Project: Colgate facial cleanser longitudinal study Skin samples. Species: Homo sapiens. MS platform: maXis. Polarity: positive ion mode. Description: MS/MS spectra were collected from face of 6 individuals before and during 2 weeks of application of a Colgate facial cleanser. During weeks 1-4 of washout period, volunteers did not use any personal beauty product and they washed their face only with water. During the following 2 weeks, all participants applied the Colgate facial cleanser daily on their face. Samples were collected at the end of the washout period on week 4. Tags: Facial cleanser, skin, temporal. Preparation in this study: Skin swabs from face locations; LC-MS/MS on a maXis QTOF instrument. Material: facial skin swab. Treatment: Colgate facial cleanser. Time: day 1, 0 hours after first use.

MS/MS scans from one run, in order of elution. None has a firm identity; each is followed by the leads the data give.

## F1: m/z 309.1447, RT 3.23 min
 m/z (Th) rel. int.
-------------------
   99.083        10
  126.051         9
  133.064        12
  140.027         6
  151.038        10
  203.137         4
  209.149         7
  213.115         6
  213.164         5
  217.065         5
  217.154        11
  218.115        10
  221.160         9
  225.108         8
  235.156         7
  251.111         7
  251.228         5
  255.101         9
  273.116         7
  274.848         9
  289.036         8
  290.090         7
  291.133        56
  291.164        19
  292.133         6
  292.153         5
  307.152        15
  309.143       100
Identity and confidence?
Best ion formula, uncertain: C15H21N2O5+. This scan alone may not settle the call.

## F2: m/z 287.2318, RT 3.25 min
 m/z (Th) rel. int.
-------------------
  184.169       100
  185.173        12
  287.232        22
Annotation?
[M+H]+ of C15H30N2O3, probably carboxymethyl-dimethyl-[3-(octanoylamino)propyl]azanium, CCCCCCCC(=O)NCCC[N+](C)(C)CC(=O)[O-]. Estimated probability 0.81.
Structure candidates for C15H30N2O3 [M+H]+, most likely first: carboxymethyl-dimethyl-[3-(octanoylamino)propyl]azanium, CCCCCCCC(=O)NCCC[N+](C)(C)CC(=O)[O-] 0.81 | something else 0.19
Peak formulas, by exact mass: m/z 184.169 C11H22NO+ (*CCCNC(=O)CCCCCCC) | m/z 287.232 precursor

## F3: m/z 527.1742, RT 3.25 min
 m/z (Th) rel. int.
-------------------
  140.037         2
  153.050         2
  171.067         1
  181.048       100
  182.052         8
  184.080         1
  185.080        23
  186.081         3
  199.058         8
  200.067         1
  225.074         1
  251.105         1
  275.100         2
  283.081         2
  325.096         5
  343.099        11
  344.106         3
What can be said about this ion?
[M+H]+ of C24H30O13; a weak lead is COc1cc(C(=O)OCC2OC(Oc3cc(OC)c(OC)c(OC)c3)C(O)C(O)C2O)cc(OC)c1O or something close to it. Class: Tannins. Estimated probability 0.53.
Structure candidates for C24H30O13 [M+H]+, most likely first: COc1cc(C(=O)OCC2OC(Oc3cc(OC)c(OC)c(OC)c3)C(O)C(O)C2O)cc(OC)c1O 0.12 | COc1cc(OC)c(OC2OC(COC(=O)c3cc(OC)c(O)c(OC)c3)C(O)C(O)C2O)c(OC)c1 (in silico) 0.04 | something else 0.84
Peak formulas, by exact mass: m/z 181.048 C9H9O4+ | m/z 185.080 C9H13O4+ | m/z 199.058 C9H11O5+ | m/z 343.099 C15H19O9+

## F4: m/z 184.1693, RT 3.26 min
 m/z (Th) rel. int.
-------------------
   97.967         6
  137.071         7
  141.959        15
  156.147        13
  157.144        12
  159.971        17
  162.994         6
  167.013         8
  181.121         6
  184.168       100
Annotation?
Best ion formula, uncertain: C11H22NO+.

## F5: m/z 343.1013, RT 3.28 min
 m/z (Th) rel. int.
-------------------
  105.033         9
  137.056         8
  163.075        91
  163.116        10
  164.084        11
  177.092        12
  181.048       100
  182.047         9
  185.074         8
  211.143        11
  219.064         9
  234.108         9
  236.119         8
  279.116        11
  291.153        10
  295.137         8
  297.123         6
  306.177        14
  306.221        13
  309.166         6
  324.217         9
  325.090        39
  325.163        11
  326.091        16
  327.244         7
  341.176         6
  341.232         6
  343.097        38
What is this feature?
Composition C15H19O9+; not identified further. This scan alone may not settle the call.

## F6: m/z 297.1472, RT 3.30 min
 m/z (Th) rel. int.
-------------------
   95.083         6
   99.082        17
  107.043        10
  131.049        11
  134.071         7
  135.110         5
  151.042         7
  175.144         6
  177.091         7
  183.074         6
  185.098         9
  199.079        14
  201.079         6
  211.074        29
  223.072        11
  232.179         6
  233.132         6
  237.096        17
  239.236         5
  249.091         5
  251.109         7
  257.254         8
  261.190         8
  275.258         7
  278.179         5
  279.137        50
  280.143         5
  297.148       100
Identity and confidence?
Ion C19H21O3+, likely [M+H]+ of C19H20O3; structure open.

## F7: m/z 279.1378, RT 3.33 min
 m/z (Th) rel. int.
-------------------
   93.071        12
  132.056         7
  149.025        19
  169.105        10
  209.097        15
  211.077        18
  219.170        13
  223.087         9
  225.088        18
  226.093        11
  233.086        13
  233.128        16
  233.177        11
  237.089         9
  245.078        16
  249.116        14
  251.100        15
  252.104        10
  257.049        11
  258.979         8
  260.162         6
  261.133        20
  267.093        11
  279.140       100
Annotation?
Best ion formula, uncertain: C19H19O2+. This scan alone may not settle the call.

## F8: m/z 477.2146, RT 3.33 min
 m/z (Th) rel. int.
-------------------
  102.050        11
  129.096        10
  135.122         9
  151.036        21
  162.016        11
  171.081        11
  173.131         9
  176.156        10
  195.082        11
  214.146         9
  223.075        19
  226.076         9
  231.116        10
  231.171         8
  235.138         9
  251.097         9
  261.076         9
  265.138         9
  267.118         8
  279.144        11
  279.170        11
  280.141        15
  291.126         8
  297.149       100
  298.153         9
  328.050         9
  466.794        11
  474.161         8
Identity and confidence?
Ion C25H33O9+, likely [M+H]+ of C25H32O9; structure open. This scan alone may not settle the call. Estimated probability 0.91.
Peak formulas, by exact mass: m/z 171.081 C12H11O+ | m/z 173.131 C13H17+ | m/z 223.075 C15H11O2+ | m/z 231.116 C18H15+ | m/z 261.076 C14H13O5+ | m/z 279.144 C12H23O7+ | m/z 297.149 C19H21O3+

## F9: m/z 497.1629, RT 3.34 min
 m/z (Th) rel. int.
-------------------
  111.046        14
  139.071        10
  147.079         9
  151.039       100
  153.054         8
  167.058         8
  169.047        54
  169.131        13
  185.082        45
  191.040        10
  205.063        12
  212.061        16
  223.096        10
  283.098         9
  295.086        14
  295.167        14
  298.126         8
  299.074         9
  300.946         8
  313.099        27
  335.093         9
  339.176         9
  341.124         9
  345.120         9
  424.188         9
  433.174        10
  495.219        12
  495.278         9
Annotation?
Best ion formula, uncertain: C23H29O12+.

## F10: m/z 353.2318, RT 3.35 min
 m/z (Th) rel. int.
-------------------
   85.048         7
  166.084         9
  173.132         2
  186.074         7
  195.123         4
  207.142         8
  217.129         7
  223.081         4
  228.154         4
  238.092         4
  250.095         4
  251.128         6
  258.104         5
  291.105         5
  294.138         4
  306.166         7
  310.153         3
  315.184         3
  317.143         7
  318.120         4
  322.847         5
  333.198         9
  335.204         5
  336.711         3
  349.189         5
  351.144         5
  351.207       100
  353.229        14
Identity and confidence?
Best ion formula, uncertain: C20H33O5+. This scan alone may not settle the call. Much of the strong signal is not assigned to this ion.

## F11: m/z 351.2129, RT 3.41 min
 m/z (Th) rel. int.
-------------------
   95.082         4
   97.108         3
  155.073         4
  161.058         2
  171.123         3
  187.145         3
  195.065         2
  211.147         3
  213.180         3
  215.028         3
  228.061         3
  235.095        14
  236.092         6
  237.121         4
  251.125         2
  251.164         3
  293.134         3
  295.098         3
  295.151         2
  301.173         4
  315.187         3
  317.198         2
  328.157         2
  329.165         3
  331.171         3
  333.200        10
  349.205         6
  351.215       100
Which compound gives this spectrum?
Best ion formula, uncertain: C20H31O5+. This scan alone may not settle the call.

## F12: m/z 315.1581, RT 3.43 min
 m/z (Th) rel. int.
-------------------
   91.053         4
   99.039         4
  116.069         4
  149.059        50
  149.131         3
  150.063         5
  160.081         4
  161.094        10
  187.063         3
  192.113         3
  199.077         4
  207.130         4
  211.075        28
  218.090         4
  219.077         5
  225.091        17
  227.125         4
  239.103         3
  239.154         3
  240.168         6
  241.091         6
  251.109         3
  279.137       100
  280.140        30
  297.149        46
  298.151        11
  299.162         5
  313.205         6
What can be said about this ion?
Ion C19H23O4+, likely [M+H]+ of C19H22O4; structure open. Estimated probability 0.72.
Structure candidates for C19H22O4 [M+H]+, most likely first: Oc1ccc2cc1-c1cc(ccc1O)CCC(O)CC(O)CC2 0.10 | Oc1ccc2cc1Oc1ccc(cc1)CCC(O)CC(O)CC2 0.04 | something else 0.86
Peak formulas, by exact mass: m/z 149.059 C9H9O2+ | m/z 199.077 C13H11O2+ | m/z 211.075 C14H11O2+ | m/z 225.091 C15H13O2+ | m/z 279.137 C19H19O2+ | m/z 297.149 C19H21O3+

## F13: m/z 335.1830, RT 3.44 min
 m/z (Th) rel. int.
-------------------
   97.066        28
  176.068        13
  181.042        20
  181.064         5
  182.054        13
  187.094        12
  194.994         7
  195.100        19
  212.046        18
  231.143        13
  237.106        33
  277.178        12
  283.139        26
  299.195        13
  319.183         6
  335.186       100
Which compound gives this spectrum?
Best ion formula, uncertain: C19H27O5+. This scan alone may not settle the call.

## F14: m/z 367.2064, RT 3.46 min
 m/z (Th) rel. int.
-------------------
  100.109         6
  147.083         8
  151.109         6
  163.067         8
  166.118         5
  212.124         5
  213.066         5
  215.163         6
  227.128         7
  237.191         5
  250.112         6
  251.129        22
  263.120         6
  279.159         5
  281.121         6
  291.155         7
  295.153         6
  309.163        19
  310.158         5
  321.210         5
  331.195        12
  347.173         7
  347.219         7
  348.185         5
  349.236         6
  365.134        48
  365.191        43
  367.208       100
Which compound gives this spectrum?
Best ion formula, uncertain: C18H32NaO6+. This scan alone may not settle the call.

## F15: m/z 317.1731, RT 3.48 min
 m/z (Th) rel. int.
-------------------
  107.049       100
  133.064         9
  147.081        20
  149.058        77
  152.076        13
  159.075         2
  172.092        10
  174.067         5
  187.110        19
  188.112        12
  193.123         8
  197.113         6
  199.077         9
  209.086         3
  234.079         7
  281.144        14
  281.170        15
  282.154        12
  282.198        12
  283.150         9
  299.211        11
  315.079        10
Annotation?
Ion C19H25O4+, likely [M+H]+ of C19H24O4; structure open. Estimated probability 0.82.
Peak formulas, by exact mass: m/z 107.049 C7H7O+ | m/z 133.064 C9H9O+ | m/z 147.081 C10H11O+ | m/z 149.058 C9H9O2+ | m/z 187.110 C13H15O+ | m/z 193.123 C12H17O2+

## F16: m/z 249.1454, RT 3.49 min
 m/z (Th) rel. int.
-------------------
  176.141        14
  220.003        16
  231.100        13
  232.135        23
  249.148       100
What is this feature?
Composition C13H22NaO3+; not identified further. This scan alone may not settle the call.

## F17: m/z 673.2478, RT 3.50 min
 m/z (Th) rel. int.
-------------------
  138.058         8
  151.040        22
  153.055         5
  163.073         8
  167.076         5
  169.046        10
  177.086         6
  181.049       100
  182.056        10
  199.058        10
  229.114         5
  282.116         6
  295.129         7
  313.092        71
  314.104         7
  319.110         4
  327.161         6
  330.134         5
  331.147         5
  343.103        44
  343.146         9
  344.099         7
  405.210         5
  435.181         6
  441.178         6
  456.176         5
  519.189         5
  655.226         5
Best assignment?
Ion C34H41O14+, likely [M+H]+ of C34H40O14; structure open. Estimated probability 0.88.
Peak formulas, by exact mass: m/z 153.055 C8H9O3+ | m/z 181.049 C9H9O4+ | m/z 313.092 C14H17O8+ | m/z 319.110 C24H15O+ | m/z 327.161 C20H23O4+ | m/z 331.147 C26H19+ | m/z 343.103 C15H19O9+ | m/z 343.146 C27H19+ | m/z 405.210 C19H33O9+ | m/z 435.181 C26H27O6+ | m/z 441.178 C21H29O10+ | m/z 519.189 C26H31O11+

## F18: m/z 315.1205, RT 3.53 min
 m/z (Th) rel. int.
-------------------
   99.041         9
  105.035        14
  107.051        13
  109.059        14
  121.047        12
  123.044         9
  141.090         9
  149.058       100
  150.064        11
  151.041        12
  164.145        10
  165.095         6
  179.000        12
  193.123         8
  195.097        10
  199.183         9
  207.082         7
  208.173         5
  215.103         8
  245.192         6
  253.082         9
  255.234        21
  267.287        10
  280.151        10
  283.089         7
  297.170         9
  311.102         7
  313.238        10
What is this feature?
Best ion formula, uncertain: C18H19O5+. This scan alone may not settle the call.

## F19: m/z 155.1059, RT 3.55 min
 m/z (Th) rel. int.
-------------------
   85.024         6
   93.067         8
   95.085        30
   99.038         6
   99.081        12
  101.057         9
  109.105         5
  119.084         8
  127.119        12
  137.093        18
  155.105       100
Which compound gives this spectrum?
Losses from the precursor: 2 H2O to 119.084, C2H4O2 to 95.085. Fragments with one fitting formula: 99.081 C6H11O+.
